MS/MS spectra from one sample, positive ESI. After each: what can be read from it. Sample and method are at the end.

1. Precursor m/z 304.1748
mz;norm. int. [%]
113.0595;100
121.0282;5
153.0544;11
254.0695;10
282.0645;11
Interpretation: Tentatively C=C(C)C(=O)OCCOCCOCCOC(=O)C(=C)C (C14H22O6, [M+NH4]+). Class: Carboxylic acids and derivatives. Elutes at 2.7 min.
Ranked candidates for C14H22O6 [M+NH4]+: C=C(C)C(=O)OCCOCCOCCOC(=O)C(=C)C 0.63 | other 0.37
Peak assignments: m/z 153.0544 C8H9O3+ (loss of C6H17NO3) | m/z 121.0282 C7H5O2+ (loss of C7H21NO4) | m/z 113.0595 C6H9O2+ (loss of C8H17NO4)

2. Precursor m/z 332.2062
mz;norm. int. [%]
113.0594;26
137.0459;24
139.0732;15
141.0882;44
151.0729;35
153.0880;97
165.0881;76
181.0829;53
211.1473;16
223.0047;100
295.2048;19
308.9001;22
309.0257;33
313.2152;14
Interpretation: Ion formula probably C16H30NO6+. A better scan would help confirm this. Some main peaks are unassigned, so the spectrum may be mixed. Elutes at 2.4 min.

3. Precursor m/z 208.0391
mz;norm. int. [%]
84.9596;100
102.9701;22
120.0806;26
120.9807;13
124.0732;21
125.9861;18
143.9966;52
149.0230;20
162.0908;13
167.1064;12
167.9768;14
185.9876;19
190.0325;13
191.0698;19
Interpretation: Likely inorganic or metal-containing ion. A better scan would help confirm this. Elutes at 2.1 min.

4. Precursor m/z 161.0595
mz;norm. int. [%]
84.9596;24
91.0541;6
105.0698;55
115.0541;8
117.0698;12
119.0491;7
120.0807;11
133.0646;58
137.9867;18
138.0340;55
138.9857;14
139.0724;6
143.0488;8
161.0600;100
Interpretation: Neutral losses: H2O to 143.0488, CO to 133.0646, CO2 to 117.0698, CH2O2 to 115.0541. Fragments with one fitting formula: 117.0698 C9H9+, 115.0541 C9H7+, 105.0698 C8H9+, 91.0541 C7H7+. Elutes at 2.3 min.

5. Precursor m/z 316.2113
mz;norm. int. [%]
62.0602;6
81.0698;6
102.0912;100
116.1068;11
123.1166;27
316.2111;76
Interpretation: Tentatively COC(=O)CCC(=O)OCCN1C(C)(C)CC(O)CC1(C)C or a related isomer (C16H29NO5, [M+H]+). Class: Fatty Acyls. Elutes at 2.4 min.
Ranked candidates for C16H29NO5 [M+H]+: COC(=O)CCC(=O)OCCN1C(C)(C)CC(O)CC1(C)C 0.21 | C=C(CC(=O)OC)OOCCN1C(C)(C)CC(O)CC1(C)C 0.06 | COC(=O)CCC(=O)OCCN1C(C)(C)CCC(O)C1(C)C 0.05 | COC(=O)CCC(=O)OC1CC(C)(C)N(CCO)C(C)(C)C1 (in silico) 0.03 | other 0.65
Peak assignments: m/z 316.2111 precursor | m/z 123.1166 C9H15+ (loss of C7H15NO5) | m/z 116.1068 C6H14NO+ | m/z 102.0912 C5H12NO+ | m/z 81.0698 C6H9+ | m/z 62.0602 C2H8NO+

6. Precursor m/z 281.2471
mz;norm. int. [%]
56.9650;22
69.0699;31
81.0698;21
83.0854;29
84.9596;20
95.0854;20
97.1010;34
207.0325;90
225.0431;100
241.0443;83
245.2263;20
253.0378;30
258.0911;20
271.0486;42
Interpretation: Ion formula C18H33O2+; adduct and structure open. A better scan would help confirm this. Some main peaks are unassigned, so the spectrum may be mixed. Elutes at 2.1 min.

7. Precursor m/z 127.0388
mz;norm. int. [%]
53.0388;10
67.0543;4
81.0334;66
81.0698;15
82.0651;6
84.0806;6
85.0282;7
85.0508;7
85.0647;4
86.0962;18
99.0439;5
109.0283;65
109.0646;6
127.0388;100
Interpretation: Neutral losses: H2O to 109.0283, C2H2O to 85.0282, CH2O2 to 81.0334, C2H2O3 to 53.0388. Fragments with one fitting formula: 109.0283 C6H5O2+, 99.0439 C5H7O2+, 85.0282 C4H5O2+, 81.0334 C5H5O+, 67.0543 C5H7+, 53.0388 C4H5+. Elutes at 2.5 min.

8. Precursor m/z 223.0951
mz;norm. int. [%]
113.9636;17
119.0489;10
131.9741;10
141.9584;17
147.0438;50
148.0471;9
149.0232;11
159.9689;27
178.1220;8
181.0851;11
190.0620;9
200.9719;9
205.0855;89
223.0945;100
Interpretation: Neutral losses: H2O to 205.0855, C2H2O to 181.0851. Elutes at 2.2 min.

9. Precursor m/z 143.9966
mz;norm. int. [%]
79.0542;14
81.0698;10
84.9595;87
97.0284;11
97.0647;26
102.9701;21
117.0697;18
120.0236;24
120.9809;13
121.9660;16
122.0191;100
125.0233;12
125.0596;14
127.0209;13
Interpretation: Fragments with one fitting formula: 97.0284 C5H5O2+. Elutes at 2.1 min.

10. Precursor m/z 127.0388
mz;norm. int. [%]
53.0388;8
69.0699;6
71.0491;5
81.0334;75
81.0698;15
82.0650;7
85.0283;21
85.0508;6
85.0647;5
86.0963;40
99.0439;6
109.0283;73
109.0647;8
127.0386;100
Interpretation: Neutral losses: H2O to 109.0283, C2H2O to 85.0283, CH2O2 to 81.0334, C2H2O3 to 53.0388. Fragments with one fitting formula: 109.0283 C6H5O2+, 99.0439 C5H7O2+, 85.0283 C4H5O2+, 81.0334 C5H5O+, 71.0491 C4H7O+, 53.0388 C4H5+. Elutes at 2.4 min.

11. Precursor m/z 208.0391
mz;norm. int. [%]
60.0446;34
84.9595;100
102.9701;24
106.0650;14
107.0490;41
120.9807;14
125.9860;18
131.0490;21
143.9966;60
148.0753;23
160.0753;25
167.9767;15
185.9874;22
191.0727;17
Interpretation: Reads as calcium adduct ion (CaC7H10N3O2+). A better scan would help confirm this. Elutes at 2.5 min.

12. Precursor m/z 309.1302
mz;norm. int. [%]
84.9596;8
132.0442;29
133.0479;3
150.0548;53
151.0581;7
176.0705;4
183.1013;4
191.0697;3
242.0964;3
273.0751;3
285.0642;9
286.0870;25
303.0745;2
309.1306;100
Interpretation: Ion formula probably C14H22NaO6+. The call may need more than this one scan. Some main peaks are unassigned, so the spectrum may be mixed. Elutes at 2.9 min.

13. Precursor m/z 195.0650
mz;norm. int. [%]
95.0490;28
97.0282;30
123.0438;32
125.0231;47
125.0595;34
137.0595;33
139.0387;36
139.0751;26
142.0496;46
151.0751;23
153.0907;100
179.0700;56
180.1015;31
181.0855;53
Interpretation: Likely formula C10H10O4 ([M+H]+, ion C10H11O4+). Elutes at 2.2 min.
Peak assignments: m/z 151.0751 C9H11O2+ (loss of CO2) | m/z 139.0751 C8H11O2+ (loss of C2O2) | m/z 139.0387 C7H7O3+ (loss of C3H4O) | m/z 137.0595 C8H9O2+ (loss of C2H2O2) | m/z 125.0595 C7H9O2+ (loss of C3H2O2) | m/z 125.0231 C6H5O3+ (loss of C4H6O) | m/z 123.0438 C7H7O2+ (loss of C3H4O2) | m/z 97.0282 C5H5O2+ (loss of C5H6O2) | m/z 95.0490 C6H7O+ (loss of C4H4O3)

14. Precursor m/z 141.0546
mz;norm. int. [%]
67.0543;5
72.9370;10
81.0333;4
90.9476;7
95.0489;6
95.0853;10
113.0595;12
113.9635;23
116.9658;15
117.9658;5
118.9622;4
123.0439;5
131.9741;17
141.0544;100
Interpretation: Ion formula probably C7H9O3+. Elutes at 2.1 min.

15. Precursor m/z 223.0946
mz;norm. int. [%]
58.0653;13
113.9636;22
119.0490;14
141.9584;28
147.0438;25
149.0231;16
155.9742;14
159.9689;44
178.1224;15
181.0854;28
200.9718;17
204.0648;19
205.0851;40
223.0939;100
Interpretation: Ion formula probably C10H16NaO4+. A better scan would help confirm this. Elutes at 2.4 min.

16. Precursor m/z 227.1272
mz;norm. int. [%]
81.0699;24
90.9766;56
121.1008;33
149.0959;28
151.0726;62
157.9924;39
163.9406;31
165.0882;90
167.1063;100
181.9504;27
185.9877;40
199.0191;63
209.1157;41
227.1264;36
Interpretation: Neutral losses: H2O to 209.1157, C2H4O2 to 167.1063, C6H10O4 to 81.0699. Fragments with one fitting formula: 149.0959 C10H13O+, 81.0699 C6H9+. Elutes at 2.1 min.

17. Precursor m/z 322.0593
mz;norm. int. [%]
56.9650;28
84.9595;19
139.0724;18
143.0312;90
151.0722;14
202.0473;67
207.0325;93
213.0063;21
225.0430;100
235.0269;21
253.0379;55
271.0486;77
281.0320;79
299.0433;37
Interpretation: Likely siloxane background ion. A better scan would help confirm this. Elutes at 2.3 min.

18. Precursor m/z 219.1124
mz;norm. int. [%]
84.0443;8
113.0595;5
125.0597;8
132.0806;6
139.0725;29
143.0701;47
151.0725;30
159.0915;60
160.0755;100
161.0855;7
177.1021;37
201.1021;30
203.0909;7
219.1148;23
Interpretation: Likely formula C12H14N2O2 ([M+H]+, ion C12H15N2O2+). Elutes at 2.4 min.
Peak assignments: m/z 219.1148 precursor | m/z 201.1021 C12H13N2O+ (loss of H2O) | m/z 177.1021 C10H13N2O+ (loss of C2H2O) | m/z 160.0755 C10H10NO+ (loss of C2H5NO) | m/z 159.0915 C10H11N2+ (loss of C2H4O2) | m/z 132.0806 C9H10N+ (loss of C3H5NO2) | m/z 125.0597 C7H9O2+ (loss of C5H6N2) | m/z 113.0595 C6H9O2+ (loss of C6H6N2) | m/z 84.0443 C4H6NO+ (loss of C8H9NO)

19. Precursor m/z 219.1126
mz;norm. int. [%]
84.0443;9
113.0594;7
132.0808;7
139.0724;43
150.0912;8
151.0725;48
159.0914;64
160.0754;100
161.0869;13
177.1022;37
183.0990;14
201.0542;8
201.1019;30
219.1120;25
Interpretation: Likely formula C12H14N2O2 ([M+H]+, ion C12H15N2O2+). Elutes at 2.2 min.
Ranked candidates for C12H14N2O2 [M+H]+: N-Acetylserotonin, CC(=O)NCCc1c[nH]c2ccc(O)cc12 0.14 | other 0.86
Peak assignments: m/z 219.1120 precursor | m/z 201.1019 C12H13N2O+ (loss of H2O) | m/z 177.1022 C10H13N2O+ (loss of C2H2O) | m/z 160.0754 C10H10NO+ (loss of C2H5NO) | m/z 159.0914 C10H11N2+ (loss of C2H4O2) | m/z 150.0912 C9H12NO+ (loss of C3H3NO) | m/z 132.0808 C9H10N+ (loss of C3H5NO2) | m/z 113.0594 C6H9O2+ (loss of C6H6N2) | m/z 84.0443 C4H6NO+ (loss of C8H9NO)

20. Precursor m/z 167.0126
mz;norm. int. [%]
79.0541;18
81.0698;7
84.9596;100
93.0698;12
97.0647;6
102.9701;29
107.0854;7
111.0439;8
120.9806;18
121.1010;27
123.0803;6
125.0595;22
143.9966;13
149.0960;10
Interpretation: Reads as calcium adduct ion (CaC5H7N2O2+). A better scan would help confirm this. Elutes at 2.4 min.

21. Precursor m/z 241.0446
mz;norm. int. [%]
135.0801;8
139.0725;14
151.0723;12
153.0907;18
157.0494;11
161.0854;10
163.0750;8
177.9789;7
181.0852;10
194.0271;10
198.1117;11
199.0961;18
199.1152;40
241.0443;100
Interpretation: Fragments with one fitting formula: 157.0494 C7H9O4+. Elutes at 2.3 min.

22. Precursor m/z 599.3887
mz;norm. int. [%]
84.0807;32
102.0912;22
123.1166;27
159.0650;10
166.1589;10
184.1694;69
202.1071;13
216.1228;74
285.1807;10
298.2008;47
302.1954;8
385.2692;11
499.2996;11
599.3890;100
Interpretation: Ion formula probably C31H55N2O9+. Elutes at 2.6 min.
Peak assignments: m/z 599.3890 precursor | m/z 499.2996 C25H43N2O8+ (loss of C6H12O) | m/z 385.2692 C20H37N2O5+ | m/z 302.1954 C15H28NO5+ | m/z 298.2008 C16H28NO4+ | m/z 285.1807 C14H25N2O4+ | m/z 216.1228 C10H18NO4+ | m/z 202.1071 C9H16NO4+ | m/z 184.1694 C11H22NO+ | m/z 166.1589 C11H20N+ | m/z 159.0650 C7H11O4+ | m/z 123.1166 C9H15+ | m/z 102.0912 C5H12NO+ | m/z 84.0807 C5H10N+

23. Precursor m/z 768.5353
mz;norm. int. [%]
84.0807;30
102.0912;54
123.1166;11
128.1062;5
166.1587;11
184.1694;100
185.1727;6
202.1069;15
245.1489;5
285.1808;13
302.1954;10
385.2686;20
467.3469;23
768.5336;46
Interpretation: Fragments with one fitting formula: 166.1587 C11H20N+, 123.1166 C9H15+, 102.0912 C5H12NO+, 84.0807 C5H10N+. Commonly read as 84.0807 (lysine or pipecolate immonium), though other structures fit. Elutes at 2.5 min.

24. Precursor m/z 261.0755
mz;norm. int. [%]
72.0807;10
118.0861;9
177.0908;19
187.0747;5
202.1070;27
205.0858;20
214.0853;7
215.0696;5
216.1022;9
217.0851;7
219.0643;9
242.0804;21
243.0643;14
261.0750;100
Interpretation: Ion formula probably C14H13O5+. Elutes at 2.4 min.

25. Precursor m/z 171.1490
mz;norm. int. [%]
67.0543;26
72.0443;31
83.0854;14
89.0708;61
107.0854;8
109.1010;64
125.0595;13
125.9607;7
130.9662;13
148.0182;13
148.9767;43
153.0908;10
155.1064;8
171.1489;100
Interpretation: Likely formula C9H18N2O ([M+H]+, ion C9H19N2O+). Elutes at 2.8 min.
Peak assignments: m/z 171.1489 precursor | m/z 109.1010 C8H13+ (loss of CH6N2O) | m/z 107.0854 C8H11+ (loss of CH8N2O) | m/z 89.0708 C3H9N2O+ (loss of C6H10) | m/z 83.0854 C6H11+ (loss of C3H8N2O) | m/z 72.0443 C3H6NO+ (loss of C6H13N) | m/z 67.0543 C5H7+ (loss of C4H12N2O)

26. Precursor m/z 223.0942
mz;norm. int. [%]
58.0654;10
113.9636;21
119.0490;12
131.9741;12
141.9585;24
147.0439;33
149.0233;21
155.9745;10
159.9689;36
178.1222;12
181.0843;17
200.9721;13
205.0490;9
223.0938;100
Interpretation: Ion formula probably C10H16NaO4+. A better scan would help confirm this. Elutes at 2.1 min.

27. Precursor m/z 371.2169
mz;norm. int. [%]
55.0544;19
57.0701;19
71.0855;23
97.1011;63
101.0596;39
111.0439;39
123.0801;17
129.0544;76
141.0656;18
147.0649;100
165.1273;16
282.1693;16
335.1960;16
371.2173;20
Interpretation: Neutral losses: 2 H2O to 335.1960. Candidate ion formulas, none certain: C18H31N2O6+ 0.77. If right, neutral C18H30N2O6, [M+H]+. Assuming C18H31N2O6+: main product ions: 335.1960 C18H27N2O4+, 282.1693 C15H24NO4+, 165.1273 C11H17O+, 147.0649 C6H11O4+, 141.0656 C6H9N2O2+, 129.0544 C6H9O3+, 123.0801 C8H11O+, 111.0439 C6H7O2+, 101.0596 C5H9O2+, 97.1011 C7H13+, 71.0855 C5H11+, 57.0701 C4H9+, 55.0544 C4H7+. Elutes at 2.5 min.

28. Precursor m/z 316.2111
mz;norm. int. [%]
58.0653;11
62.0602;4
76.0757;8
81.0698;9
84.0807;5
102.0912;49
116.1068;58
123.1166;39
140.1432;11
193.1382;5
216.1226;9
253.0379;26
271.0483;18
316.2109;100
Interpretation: Tentatively COC(=O)CCC(=O)OCCN1C(C)(C)CC(O)CC1(C)C or a related isomer (C16H29NO5, [M+H]+). Elutes at 2.8 min.
Ranked candidates for C16H29NO5 [M+H]+: COC(=O)CCC(=O)OCCN1C(C)(C)CC(O)CC1(C)C 0.20 | C=C(CC(=O)OC)OOCCN1C(C)(C)CC(O)CC1(C)C 0.06 | COC(=O)CCC(=O)OCCN1C(C)(C)CCC(O)C1(C)C 0.05 | COC(=O)CCC(=O)OC1CC(C)(C)N(CCO)C(C)(C)C1 (in silico) 0.03 | other 0.66
Peak assignments: m/z 316.2109 precursor | m/z 216.1226 C10H18NO4+ (loss of C6H12O) | m/z 140.1432 C9H18N+ (loss of C7H12O5) | m/z 123.1166 C9H15+ (loss of C7H15NO5) | m/z 116.1068 C6H14NO+ | m/z 102.0912 C5H12NO+ | m/z 84.0807 C5H10N+ | m/z 81.0698 C6H9+ | m/z 76.0757 C3H10NO+ | m/z 62.0602 C2H8NO+ | m/z 58.0653 C3H8N+

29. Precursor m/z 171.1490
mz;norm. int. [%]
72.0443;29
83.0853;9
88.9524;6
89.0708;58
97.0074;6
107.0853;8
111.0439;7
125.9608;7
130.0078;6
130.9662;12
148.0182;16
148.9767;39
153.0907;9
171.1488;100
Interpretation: Likely formula C9H18N2O ([M+H]+, ion C9H19N2O+). Elutes at 2.2 min.

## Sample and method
Sample origin: Alternaria
Instrument: Q Exactive
Extract: ethyl acetate
Time: 3 weeks
Method: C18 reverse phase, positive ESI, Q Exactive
Material: fungal culture extract
Dataset: Chemical and Genetic Fungal Diversity
MassIVE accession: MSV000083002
